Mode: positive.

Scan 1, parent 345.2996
57.074	6
95.086	5	C7H11+
181.016	14
253.253	22	C17H33O+ (C3H8O3 lost)
262.983	9
271.265	5	C17H35O2+ (C3H6O2 lost)
327.290	100	C20H39O3+ (H2O lost)
328.011	10
328.082	76
345.300	32	precursor
Call: A weak lead: MG 17:0, C20H40O4, [M+H]+. This scan alone may not settle the call. Estimated probability 0.50. tR 3.1 min.

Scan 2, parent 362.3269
57.073	3
71.088	3
85.103	2
95.087	3
109.102	2
253.253	22	C17H33O+
271.263	6	C17H35O2+ (C3H9NO2 lost)
327.290	100	C20H39O3+ (H2O + NH3 lost)
345.301	53	C20H41O4+ (NH3 lost)
362.327	12	precursor
Call: Probably MG 17:0, C20H40O4, as [M+NH4]+. Estimated probability 0.83. tR 3.1 min.

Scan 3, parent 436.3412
149.024	78	C8H5O3+
167.033	8
183.950	5
271.973	12
279.154	12
353.197	7
367.292	16
374.285	4
391.285	74	C24H39O4+ (C2H7N lost)
436.339	100	precursor
Call: Tentative composition C26H46NO4+. This scan alone may not settle the call. Estimated probability 0.76. tR 3.1 min.

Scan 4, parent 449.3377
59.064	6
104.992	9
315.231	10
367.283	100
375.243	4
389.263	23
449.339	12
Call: Tentative composition C26H50KO3+. This ion alone may not settle the call. Some main peaks are unassigned, so the spectrum may be mixed. tR 3.1 min.

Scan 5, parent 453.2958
327.289	100	C20H39O3+
435.283	16
435.296	24
453.302	13	precursor
Call: Tentative composition C22H46O7P+. This scan alone may not settle the call. Estimated probability 0.73. tR 3.2 min.

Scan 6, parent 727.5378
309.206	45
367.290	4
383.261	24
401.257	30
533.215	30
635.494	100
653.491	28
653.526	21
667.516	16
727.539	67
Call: Precursor loses C2H4O2 to 667.516. Candidate ion formulas, none certain: C40H76N2O7P+ (89% of fragment height). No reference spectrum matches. tR 3.2 min.

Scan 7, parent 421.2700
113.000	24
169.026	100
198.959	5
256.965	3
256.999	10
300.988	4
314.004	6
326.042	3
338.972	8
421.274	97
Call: Candidate ion formulas, none certain: C21H42O6P+ (42% of fragment height). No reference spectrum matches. tR 3.2 min.

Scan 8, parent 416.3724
88.113	59	C5H14N+
102.129	11	C6H16N+
111.047	3
199.075	8
199.081	5
299.165	19
304.154	7
333.305	18	C22H39NO+•
399.255	38
416.378	100	precursor
Call: Tentative composition C24H50NO4+. Estimated probability 0.66. tR 3.3 min.
Candidates for C24H46O4 [M+NH4]+, with the chance of each: Dilauroyl peroxide, CCCCCCCCCCCC(=O)OOC(=O)CCCCCCCCCCC (0.28); something else (0.72)

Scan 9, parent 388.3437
88.113	6
101.060	9	C5H9O2+
111.044	18	C6H7O2+
129.054	55	C6H9O3+
147.066	16	C6H11O4+
241.180	18
259.189	18
328.080	6
371.228	19
371.315	100	C22H43O4+ (NH3 lost)
Call: Likely Di(2-ethylhexyl) adipate, CCCCC(CC)COC(=O)CCCCC(=O)OCC(CC)CCCC (C22H42O4, [M+NH4]+). Class: Fatty Acyls. Estimated probability 0.83. tR 3.4 min.
Candidates for C22H42O4 [M+NH4]+, with the chance of each: Di(2-ethylhexyl) adipate, CCCCC(CC)COC(=O)CCCCC(=O)OCC(CC)CCCC (0.83); Dioctyl adipate, CCCCCCCCOC(=O)CCCCC(=O)OCCCCCCCC (0.07); something else (0.10)

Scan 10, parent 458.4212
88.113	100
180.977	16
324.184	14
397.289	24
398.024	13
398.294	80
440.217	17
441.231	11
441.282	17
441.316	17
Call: Fragments with one fitting formula: 88.113 C5H14N+. Formula: undetermined. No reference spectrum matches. tR 3.4 min.

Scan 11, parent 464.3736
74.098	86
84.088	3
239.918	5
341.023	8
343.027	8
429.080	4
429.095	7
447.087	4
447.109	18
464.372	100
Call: Tentative composition C28H50NO4+. This scan alone may not settle the call. tR 3.4 min.

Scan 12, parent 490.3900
83.087	5
100.113	61	C6H14N+
133.014	3
159.084	7
175.060	13
233.102	26
307.121	3
391.285	5	C24H39O4+ (C6H13N lost)
473.168	11
490.389	100	precursor
Call: Tentative composition C30H52NO4+. Estimated probability 0.69. tR 3.5 min.

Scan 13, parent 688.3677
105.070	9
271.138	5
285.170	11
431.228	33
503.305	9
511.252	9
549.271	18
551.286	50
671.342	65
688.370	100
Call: Precursor loses NH3 to 671.342. Fragments with one fitting formula: 105.070 C8H9+. Candidate ion formulas, none certain: C32H54N3O13+ (98% of fragment height). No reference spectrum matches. tR 3.6 min.

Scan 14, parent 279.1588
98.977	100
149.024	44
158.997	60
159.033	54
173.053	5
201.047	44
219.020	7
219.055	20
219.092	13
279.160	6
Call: Probably not a sample metabolite as such: calcium adduct ion, CaC10H27N2O4+. Estimated probability 0.73. tR 3.7 min.

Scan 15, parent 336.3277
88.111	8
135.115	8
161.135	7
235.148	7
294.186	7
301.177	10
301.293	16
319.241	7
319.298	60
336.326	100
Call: Composition C22H42NO+; not identified further. This scan alone may not settle the call. tR 3.8 min.

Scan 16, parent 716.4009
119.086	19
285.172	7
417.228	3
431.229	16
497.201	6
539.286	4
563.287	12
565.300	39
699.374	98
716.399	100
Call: Precursor loses NH3 to 699.374. Fragments with one fitting formula: 119.086 C9H11+. Candidate ion formulas, none certain: C39H58NO11+ (95% of fragment height). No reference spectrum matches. tR 4.2 min.

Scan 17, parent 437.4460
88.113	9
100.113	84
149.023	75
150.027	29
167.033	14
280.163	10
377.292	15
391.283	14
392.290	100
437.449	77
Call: Tentative composition C28H57N2O+. This scan alone may not settle the call. tR 4.4 min.

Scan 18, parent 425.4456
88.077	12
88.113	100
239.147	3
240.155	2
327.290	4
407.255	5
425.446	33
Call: Fragments with one fitting formula: 88.113 C5H14N+, 88.077 C4H10NO+. Candidate ion formulas, none certain: C27H57N2O+ (54% of fragment height). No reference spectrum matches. tR 4.5 min.

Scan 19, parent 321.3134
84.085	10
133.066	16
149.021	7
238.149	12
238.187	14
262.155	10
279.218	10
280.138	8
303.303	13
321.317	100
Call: Tentative composition C22H41O+. This scan alone may not settle the call. tR 4.5 min.

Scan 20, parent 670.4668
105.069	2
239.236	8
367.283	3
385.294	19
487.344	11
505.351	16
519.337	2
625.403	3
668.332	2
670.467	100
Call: Candidate ion formulas, none certain: C40H64NO7+ (82% of fragment height). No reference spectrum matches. tR 4.6 min.

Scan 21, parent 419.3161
57.073	4
71.088	15
85.102	10	C6H13+
127.149	13	C9H19+
149.023	57	C8H5O3+
167.035	4	C8H7O4+
275.165	16	C17H23O3+
293.175	11	C17H25O4+
336.203	3
419.314	100	precursor
Call: [M+H]+ of C26H42O4; probably Diisononyl phthalate, CC(C)CCCCCCOC(=O)c1ccccc1C(=O)OCCCCCCC(C)C or a near isomer. Class: Benzene and substituted derivatives. Estimated probability 0.76. tR 4.7 min.
Candidates for C26H42O4 [M+H]+, with the chance of each: Diisononyl phthalate, CC(C)CCCCCCOC(=O)c1ccccc1C(=O)OCCCCCCC(C)C (0.76); Bis(3,5,5-trimethylhexyl) phthalate, CC(CCOC(=O)c1ccccc1C(=O)OCCC(C)CC(C)(C)C)CC(C)(C)C (0.08); something else (0.16)

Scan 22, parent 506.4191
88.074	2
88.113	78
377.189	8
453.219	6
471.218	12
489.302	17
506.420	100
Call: Fragments with one fitting formula: 88.113 C5H14N+. Candidate ion formulas, none certain: C31H56NO4+ (41% of fragment height). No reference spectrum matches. tR 4.7 min.

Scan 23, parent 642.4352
105.071	12	C8H9+
385.295	6	C22H41O5+
505.351	7	C30H49O6+
519.332	3
625.409	100	C38H57O7+ (NH3 lost)
642.433	52	precursor
Call: Tentative composition C38H60NO7+. Estimated probability 0.51. tR 4.9 min.
Candidates for C38H56O7 [M+NH4]+, with the chance of each: CCCCCCCCCCCCCCCC(=O)OCC(O)C1OC(c2ccc(C)cc2)OC2COC(c3ccc(C)cc3)OC21 (in silico) (0.10); something else (0.90)

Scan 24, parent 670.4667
119.086	21	C9H11+
385.295	3
413.328	5	C24H45O5+
515.374	3
519.367	4	C31H51O6+
533.382	10	C32H53O6+
653.442	100	C40H61O7+ (NH3 lost)
670.468	50	precursor
Call: Ion C40H64NO7+, likely [M+NH4]+ of C40H60O7; structure open. Estimated probability 0.79. tR 5.3 min.
Candidates for C40H60O7 [M+NH4]+, with the chance of each: CCCCCCCCCCCCCCCCCC(=O)OCC(O)C1OC(c2ccc(C)cc2)OC2COC(c3ccc(C)cc3)OC21 (0.30); CCCCCCCCCCCCCCCCCC(=O)OCC(O)C1OC(c2ccc(C)c(C)c2)OC2COC(c3ccccc3)OC21 (in silico) (0.03); CCCCCCCCCCCCCCCC(=O)OCC(O)C1OC(c2ccc(CC)cc2)OC2COC(c3ccc(CC)cc3)OC21 (in silico) (0.03); something else (0.64)

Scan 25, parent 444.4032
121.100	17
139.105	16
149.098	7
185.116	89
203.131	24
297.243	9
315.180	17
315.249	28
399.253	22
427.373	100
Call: Tentative composition C26H54NO4+. This ion alone may not settle the call. tR 5.5 min.

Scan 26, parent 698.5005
119.086	20	C9H11+
547.394	7
681.359	6
681.383	3
681.473	100	C42H65O7+ (NH3 lost)
698.499	43	precursor
Call: Tentative composition C42H68NO7+. Estimated probability 0.58. tR 6.1 min.
Candidates for C42H64O7 [M+NH4]+, with the chance of each: CCCCCCCCCCCCCCCCCC(=O)OCC(O)C1OC(c2ccc(C)c(C)c2)OC2COC(c3ccc(C)c(C)c3)OC21 (0.14); something else (0.86)

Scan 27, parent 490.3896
55.057	2
83.088	6
88.116	2
100.113	64	C6H14N+
149.026	4
279.162	1
391.293	2
403.208	2
473.353	2
490.390	100	precursor
Call: Ion C30H52NO4+, likely [M+H]+ of C30H51NO4; structure open. Estimated probability 0.87. tR 6.4 min.

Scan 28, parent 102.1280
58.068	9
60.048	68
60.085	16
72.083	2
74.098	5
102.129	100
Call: Tentative composition C6H16N+. tR 6.8 min.

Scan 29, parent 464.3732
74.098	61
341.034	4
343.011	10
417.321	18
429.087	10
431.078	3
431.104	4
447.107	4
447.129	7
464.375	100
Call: Tentative composition C28H50NO4+. This scan alone may not settle the call. tR 6.8 min.

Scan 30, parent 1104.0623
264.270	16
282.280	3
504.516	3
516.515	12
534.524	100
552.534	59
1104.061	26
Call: Tentative composition C70H139N2O6+. Some main peaks are unassigned, so the spectrum may be mixed. tR 7.1 min.

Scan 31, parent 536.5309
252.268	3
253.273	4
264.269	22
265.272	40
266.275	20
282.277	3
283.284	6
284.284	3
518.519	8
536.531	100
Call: Composition C35H68NO2+; not identified further. The selected precursor is its M+2 isotope peak. tR 7.1 min.

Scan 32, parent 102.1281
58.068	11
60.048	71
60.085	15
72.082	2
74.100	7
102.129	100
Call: Tentative composition C6H16N+. tR 7.5 min.

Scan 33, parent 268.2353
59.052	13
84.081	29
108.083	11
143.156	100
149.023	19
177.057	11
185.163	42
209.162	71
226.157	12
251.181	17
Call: Precursor loses C3H9N to 209.162. Formula: undetermined. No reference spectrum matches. tR 7.5 min.

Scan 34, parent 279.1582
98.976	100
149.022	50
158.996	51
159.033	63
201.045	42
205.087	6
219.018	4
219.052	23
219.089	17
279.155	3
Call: Probably not a sample metabolite as such: calcium adduct ion, CaC10H27N2O4+. Estimated probability 0.73. tR 7.5 min.

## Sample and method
Run type: standard
Material: lipid standards
Method: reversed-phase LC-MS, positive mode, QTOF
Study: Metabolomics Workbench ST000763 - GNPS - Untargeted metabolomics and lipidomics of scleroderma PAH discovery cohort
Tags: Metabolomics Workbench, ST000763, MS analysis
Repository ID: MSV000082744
